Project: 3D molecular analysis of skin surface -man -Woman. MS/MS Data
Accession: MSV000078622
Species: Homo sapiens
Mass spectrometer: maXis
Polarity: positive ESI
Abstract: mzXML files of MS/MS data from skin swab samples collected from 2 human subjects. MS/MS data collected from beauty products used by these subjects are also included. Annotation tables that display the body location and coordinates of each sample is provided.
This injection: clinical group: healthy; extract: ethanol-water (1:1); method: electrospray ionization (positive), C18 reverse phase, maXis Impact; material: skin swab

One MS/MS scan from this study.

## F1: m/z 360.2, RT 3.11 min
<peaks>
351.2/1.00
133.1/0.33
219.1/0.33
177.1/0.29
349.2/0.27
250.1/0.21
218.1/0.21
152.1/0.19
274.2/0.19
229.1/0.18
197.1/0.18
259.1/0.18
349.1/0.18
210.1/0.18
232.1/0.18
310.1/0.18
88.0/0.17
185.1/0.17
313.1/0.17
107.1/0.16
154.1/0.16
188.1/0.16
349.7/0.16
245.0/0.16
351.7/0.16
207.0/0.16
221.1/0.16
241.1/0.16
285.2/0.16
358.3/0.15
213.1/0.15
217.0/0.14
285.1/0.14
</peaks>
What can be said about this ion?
Best ion formula, uncertain: C20H23N3NaO2+.
